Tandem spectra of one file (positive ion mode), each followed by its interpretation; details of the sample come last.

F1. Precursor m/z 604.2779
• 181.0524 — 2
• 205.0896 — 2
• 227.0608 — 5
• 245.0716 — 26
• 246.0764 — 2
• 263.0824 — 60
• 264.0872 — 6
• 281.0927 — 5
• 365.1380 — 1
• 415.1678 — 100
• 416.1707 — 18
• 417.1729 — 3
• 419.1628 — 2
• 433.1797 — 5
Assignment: Likely formula C30H39N5O7 ([M+Na]+, ion C30H39N5NaO7+). Another ion of the same compound would help confirm this. It comes off at 3.5 min.

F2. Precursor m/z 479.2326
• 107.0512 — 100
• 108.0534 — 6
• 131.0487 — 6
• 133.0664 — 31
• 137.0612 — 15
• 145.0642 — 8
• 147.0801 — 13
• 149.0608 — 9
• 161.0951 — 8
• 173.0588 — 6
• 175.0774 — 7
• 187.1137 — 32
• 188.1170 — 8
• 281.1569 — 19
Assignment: [M+H]+ of C25H34O9; a weak lead is OCC1OC(OC(CCc2ccc(O)cc2)CC(O)CCc2ccc(O)cc2)C(O)C(O)C1O or something close to it. It comes off at 3.6 min.
Peak assignments: 187.1137 = C13H15O+ | 175.0774 = C11H11O2+ | 173.0588 = C11H9O2+ | 161.0951 = C11H13O+ | 149.0608 = C9H9O2+ | 147.0801 = C10H11O+ | 145.0642 = C10H9O+ | 137.0612 = C8H9O2+ | 133.0664 = C9H9O+ | 131.0487 = C9H7O+ | 107.0512 = C7H7O+
Ranked candidates for C25H34O9 [M+H]+: 58% OCC1OC(OC(CCc2ccc(O)cc2)CC(O)CCc2ccc(O)cc2)C(O)C(O)C1O | 5% OCC1OC(OC(CCCCc2ccc(O)c(O)c2)CCc2ccc(O)cc2)C(O)C(O)C1O | 37% none of these

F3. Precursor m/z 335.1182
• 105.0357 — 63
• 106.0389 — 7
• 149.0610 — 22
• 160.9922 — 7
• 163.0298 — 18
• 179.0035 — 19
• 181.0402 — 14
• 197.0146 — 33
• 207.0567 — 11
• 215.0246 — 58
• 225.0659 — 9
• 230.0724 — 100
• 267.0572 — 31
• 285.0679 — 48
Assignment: Neutral losses: C5H8 to 267.0572. Formula candidates: C15H19N4O3S+ (97% of fragment height). It comes off at 3.7 min.

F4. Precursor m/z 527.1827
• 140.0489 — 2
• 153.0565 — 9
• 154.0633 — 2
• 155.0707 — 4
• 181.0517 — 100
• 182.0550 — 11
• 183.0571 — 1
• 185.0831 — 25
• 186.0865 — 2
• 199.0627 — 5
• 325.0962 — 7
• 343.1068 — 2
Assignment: [M+H]+ of C24H30O13; a weak lead is COc1cc(C(=O)OCC2OC(Oc3cc(OC)c(OC)c(OC)c3)C(O)C(O)C2O)cc(OC)c1O or something close to it. Class: Tannins. It comes off at 3.7 min.
Peak assignments: 325.0962 = C15H17O8+ | 199.0627 = C9H11O5+ | 185.0831 = C9H13O4+ | 181.0517 = C9H9O4+ | 153.0565 = C8H9O3+
Ranked candidates for C24H30O13 [M+H]+: 12% COc1cc(C(=O)OCC2OC(Oc3cc(OC)c(OC)c(OC)c3)C(O)C(O)C2O)cc(OC)c1O | 4% COc1cc(OC)c(OC2OC(COC(=O)c3cc(OC)c(O)c(OC)c3)C(O)C(O)C2O)c(OC)c1 (in silico) | 84% none of these

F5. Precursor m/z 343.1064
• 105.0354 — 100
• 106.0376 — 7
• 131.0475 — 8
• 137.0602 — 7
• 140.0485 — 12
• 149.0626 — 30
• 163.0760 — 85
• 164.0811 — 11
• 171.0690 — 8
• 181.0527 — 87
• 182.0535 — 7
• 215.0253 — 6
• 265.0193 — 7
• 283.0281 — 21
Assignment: Likely formula C15H20O10 ([M+H-H2O]+, ion C15H19O9+). A better scan would help confirm this. It comes off at 3.7 min.
Peak assignments: 163.0760 = C10H11O2+ | 137.0602 = C8H9O2+ | 105.0354 = C7H5O+
Ranked candidates: 49% COc1cc(C(=O)OCC2OC(O)C(O)C(O)C2O)cc(OC)c1O as [M+H-H2O]+ | 8% Benzoic acid + 1O, 2MeO, O-Hex, COc1cc(C(=O)OC2OC(CO)C(O)C(O)C2O)cc(OC)c1O as [M+H-H2O]+ | 3% COc1cc2cc(OC)c1OC1OC(COC2=O)C(O)C(O)C1O as [M+H]+ | 40% none of these

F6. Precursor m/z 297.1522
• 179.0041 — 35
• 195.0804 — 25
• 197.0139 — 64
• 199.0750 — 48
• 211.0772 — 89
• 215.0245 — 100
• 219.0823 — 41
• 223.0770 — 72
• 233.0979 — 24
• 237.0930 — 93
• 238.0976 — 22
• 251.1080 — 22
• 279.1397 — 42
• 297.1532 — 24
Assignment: Likely formula C19H20O3 ([M+H]+, ion C19H21O3+). It comes off at 3.8 min.
Peak assignments: 279.1397 = C19H19O2+ | 251.1080 = C17H15O2+ | 237.0930 = C16H13O2+ | 233.0979 = C17H13O+ | 223.0770 = C15H11O2+ | 219.0823 = C16H11O+ | 211.0772 = C14H11O2+ | 199.0750 = C13H11O2+ | 195.0804 = C14H11O+
Ranked candidates: 9% acerogenin E, O=C1CCCCc2ccc(O)c(c2)-c2cc(ccc2O)CC1 as [M+H]+ | 4% Oc1ccc2cc1-c1cc(ccc1O)CCC(O)CC(O)CC2 as [M+H-H2O]+ | 87% none of these

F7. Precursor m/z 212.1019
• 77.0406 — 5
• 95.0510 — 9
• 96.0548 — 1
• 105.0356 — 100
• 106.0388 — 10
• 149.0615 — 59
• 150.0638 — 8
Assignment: Best ion formula, uncertain: C11H15O4+. What was isolated is the M+1 isotope of that ion. It comes off at 3.8 min.

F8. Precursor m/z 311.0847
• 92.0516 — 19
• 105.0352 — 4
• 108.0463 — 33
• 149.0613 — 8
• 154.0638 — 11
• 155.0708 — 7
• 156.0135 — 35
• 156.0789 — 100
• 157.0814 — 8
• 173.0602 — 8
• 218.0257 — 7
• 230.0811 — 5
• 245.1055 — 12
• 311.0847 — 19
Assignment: [M+H]+ of C12H14N4O4S; a weak lead is Sulfadimethoxine, COc1cc(NS(=O)(=O)c2ccc(N)cc2)nc(OC)n1 or something close to it. A better scan would help confirm this. It comes off at 3.9 min.
Peak assignments: 311.0847 = precursor | 245.1055 = C12H13N4O2+ | 156.0135 = C6H6NO2S+ | 155.0708 = C8H11O3+ | 149.0613 = C9H9O2+ | 92.0516 = C3H10NS+
Ranked candidates for C12H14N4O4S [M+H]+: 24% Sulfadimethoxine, COc1cc(NS(=O)(=O)c2ccc(N)cc2)nc(OC)n1 | 7% Sulfadoxine, COc1ncnc(NS(=O)(=O)c2ccc(N)cc2)c1OC | 3% sulphamoprine, COc1cc(OC)nc(NS(=O)(=O)c2ccc(N)cc2)n1 | 66% none of these

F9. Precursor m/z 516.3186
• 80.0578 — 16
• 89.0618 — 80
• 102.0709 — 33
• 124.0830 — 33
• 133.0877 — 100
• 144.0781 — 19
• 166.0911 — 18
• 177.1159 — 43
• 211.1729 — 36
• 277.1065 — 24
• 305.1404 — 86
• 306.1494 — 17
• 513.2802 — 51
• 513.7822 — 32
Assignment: Best ion formula, uncertain: C26H46NO9+. A better scan would help confirm this. It comes off at 3.9 min.

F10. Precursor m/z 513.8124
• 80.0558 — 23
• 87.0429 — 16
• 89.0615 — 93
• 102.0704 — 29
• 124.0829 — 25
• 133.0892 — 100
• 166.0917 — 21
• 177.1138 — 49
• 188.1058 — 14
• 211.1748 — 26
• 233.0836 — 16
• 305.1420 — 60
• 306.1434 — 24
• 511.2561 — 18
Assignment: By mass alone: 89.0615 C4H9O2+, 87.0429 C4H7O2+. It comes off at 4.0 min.

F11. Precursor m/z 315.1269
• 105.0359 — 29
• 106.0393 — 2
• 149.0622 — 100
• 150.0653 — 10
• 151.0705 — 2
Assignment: Best ion formula, uncertain: C18H19O5+. A better scan would help confirm this. Much of the strong signal is not assigned to this ion. It comes off at 4.0 min.

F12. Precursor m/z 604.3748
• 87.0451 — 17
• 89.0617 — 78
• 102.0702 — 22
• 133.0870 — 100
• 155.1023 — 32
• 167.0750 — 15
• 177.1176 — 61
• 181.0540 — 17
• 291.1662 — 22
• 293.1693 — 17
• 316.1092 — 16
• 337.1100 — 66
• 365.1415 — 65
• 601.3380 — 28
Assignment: By mass alone: 89.0617 C4H9O2+, 87.0451 C4H7O2+. It comes off at 4.1 min.

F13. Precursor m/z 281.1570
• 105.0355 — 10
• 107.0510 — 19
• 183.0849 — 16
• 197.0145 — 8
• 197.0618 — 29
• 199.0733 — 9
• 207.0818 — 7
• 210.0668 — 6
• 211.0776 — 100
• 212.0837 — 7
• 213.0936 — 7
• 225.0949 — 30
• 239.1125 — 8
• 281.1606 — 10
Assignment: Best ion formula, uncertain: C19H21O2+. A better scan would help confirm this. It comes off at 4.1 min.
Peak assignments: 213.0936 = C14H13O2+ | 211.0776 = C14H11O2+ | 207.0818 = C15H11O+ | 197.0618 = C13H9O2+ | 107.0510 = C7H7O+ | 105.0355 = C7H5O+
Ranked candidates for C19H20O2 [M+H]+: 12% 4-O-Methylhonokiol, C=CCc1ccc(O)c(-c2ccc(OC)c(CC=C)c2)c1 | 4% 4-(4-methoxy-2-prop-2-enylphenyl)-2-prop-2-enylphenol, C=CCc1cc(-c2ccc(OC)cc2CC=C)ccc1O | 84% none of these

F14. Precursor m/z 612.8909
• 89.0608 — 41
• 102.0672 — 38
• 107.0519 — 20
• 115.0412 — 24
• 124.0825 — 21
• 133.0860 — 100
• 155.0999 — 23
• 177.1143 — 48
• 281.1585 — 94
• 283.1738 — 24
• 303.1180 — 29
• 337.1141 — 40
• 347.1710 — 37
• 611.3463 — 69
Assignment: By mass alone: 89.0608 C4H9O2+. It comes off at 4.1 min.

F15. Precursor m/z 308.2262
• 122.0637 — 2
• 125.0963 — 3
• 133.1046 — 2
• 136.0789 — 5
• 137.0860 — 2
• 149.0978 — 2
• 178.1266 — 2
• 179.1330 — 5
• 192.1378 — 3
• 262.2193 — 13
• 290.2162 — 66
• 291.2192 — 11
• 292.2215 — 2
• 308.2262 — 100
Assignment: The ion is C18H30NO3+. A better scan would help confirm this. It comes off at 4.2 min.

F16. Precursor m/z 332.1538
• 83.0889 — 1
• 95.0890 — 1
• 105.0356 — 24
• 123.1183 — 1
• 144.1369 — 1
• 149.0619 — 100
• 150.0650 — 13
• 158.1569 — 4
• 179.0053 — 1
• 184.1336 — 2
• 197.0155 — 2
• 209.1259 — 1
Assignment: The ion is C18H22NO5+. A better scan would help confirm this. Much of the strong signal is not assigned to this ion. It comes off at 4.5 min.

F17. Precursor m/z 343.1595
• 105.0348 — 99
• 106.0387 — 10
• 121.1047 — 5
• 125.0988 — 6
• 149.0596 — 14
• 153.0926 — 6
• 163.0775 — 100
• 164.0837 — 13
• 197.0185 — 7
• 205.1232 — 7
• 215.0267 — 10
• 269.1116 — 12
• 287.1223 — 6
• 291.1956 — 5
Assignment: Formula candidates: C18H23N4OS+ (81% of fragment height). It comes off at 4.7 min.

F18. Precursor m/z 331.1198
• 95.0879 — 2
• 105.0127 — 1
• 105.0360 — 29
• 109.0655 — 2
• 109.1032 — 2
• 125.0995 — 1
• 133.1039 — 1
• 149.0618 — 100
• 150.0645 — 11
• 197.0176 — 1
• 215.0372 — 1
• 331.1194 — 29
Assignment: Best ion formula, uncertain: C18H19O6+. A better scan would help confirm this. It comes off at 4.8 min.
Peak assignments: 331.1194 = precursor | 149.0618 = C9H9O2+

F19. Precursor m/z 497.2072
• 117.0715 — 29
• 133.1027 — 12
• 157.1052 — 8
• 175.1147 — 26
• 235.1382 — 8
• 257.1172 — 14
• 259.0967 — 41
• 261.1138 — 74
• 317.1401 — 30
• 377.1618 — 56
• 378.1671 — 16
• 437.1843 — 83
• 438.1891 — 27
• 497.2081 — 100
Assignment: Neutral losses: C2H4O2 to 437.1843, C6H12O6 to 317.1401. It comes off at 4.8 min.

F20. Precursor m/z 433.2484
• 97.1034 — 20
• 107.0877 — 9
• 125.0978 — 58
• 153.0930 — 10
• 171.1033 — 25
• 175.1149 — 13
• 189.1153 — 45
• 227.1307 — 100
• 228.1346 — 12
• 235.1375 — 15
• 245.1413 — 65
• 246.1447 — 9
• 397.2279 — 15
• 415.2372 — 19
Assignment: Best ion formula, uncertain: C21H37O9+. It comes off at 4.8 min.
Peak assignments: 415.2372 = C21H35O8+ | 245.1413 = C12H21O5+ | 227.1307 = C12H19O4+ | 171.1033 = C9H15O3+ | 153.0930 = C9H13O2+ | 125.0978 = C8H13O+

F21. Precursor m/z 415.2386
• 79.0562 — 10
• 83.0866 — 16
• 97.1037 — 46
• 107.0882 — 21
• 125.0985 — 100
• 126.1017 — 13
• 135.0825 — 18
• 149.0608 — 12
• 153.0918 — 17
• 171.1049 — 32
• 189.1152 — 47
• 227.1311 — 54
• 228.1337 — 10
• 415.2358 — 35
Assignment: By mass alone: 83.0866 C6H11+, 79.0562 C6H7+. It comes off at 4.9 min.

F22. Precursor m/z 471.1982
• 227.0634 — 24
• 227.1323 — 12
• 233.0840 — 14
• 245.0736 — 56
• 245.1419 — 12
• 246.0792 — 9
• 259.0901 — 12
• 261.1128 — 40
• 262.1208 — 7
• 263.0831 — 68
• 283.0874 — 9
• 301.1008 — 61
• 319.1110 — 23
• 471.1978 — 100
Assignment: Best ion formula, uncertain: C24H32NaO8+. A better scan would help confirm this. Much of the strong signal is not assigned to this ion. It comes off at 4.9 min.

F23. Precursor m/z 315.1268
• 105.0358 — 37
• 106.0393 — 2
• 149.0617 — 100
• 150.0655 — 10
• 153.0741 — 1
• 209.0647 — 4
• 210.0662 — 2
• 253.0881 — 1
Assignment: Likely formula C18H18O5 ([M+H]+, ion C18H19O5+). A better scan would help confirm this. It comes off at 4.9 min.
Peak assignments: 149.0617 = C9H9O2+

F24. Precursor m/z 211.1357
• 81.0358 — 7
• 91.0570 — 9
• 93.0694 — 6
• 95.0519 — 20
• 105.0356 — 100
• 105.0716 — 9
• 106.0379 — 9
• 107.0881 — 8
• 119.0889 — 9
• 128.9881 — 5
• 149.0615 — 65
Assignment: The ion is C12H19O3+. A better scan would help confirm this. Much of the strong signal is not assigned to this ion. It comes off at 5.0 min.

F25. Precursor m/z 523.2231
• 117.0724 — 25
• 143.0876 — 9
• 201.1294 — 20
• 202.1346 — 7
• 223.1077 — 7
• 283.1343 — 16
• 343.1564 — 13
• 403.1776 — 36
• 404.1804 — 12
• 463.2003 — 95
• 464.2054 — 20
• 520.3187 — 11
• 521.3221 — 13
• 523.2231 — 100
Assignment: Neutral losses: C2H4O2 to 463.2003, C6H12O6 to 343.1564. It comes off at 5.0 min.

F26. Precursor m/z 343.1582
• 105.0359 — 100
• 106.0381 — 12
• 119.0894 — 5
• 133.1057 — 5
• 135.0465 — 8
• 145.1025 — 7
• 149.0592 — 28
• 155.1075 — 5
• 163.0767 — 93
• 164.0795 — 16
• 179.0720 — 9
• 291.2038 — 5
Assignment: The ion is C20H23O5+. A better scan would help confirm this. Much of the strong signal is not assigned to this ion. It comes off at 5.0 min.

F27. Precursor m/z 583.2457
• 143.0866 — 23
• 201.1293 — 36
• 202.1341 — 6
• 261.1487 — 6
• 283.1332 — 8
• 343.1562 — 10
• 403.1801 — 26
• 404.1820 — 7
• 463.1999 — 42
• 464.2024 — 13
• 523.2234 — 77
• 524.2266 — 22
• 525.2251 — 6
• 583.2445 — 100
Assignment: Neutral losses: C2H4O2 to 523.2234, C6H12O6 to 403.1801. Formula candidates: C26H39N4O9S+ (100% of fragment height). It comes off at 5.0 min.

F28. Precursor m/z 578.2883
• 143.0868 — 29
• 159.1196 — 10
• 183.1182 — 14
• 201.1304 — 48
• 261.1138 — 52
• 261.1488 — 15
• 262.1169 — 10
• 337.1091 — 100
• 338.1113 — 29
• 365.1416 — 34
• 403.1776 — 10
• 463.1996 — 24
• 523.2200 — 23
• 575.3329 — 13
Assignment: Best ion formula, uncertain: C26H44NO13+. A better scan would help confirm this. It comes off at 5.1 min.

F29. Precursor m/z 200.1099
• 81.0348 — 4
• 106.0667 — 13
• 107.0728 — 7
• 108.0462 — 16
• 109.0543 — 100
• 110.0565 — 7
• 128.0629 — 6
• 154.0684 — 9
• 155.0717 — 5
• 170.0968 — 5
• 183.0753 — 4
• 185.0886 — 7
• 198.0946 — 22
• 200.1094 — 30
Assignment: Likely formula C13H13NO ([M+H]+, ion C13H14NO+). Class: Benzene and substituted derivatives. It comes off at 5.1 min.
Peak assignments: 200.1094 = precursor | 170.0968 = C12H12N+ | 108.0462 = C6H6NO+ | 106.0667 = C7H8N+ | 81.0348 = C5H5O+
Ranked candidates for C13H13NO [M+H]+: 21% 4-(2-methylanilino)phenol, Cc1ccccc1Nc1ccc(O)cc1 | 79% none of these

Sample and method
Organism: Homo sapiens
MS platform: maXis
Preparation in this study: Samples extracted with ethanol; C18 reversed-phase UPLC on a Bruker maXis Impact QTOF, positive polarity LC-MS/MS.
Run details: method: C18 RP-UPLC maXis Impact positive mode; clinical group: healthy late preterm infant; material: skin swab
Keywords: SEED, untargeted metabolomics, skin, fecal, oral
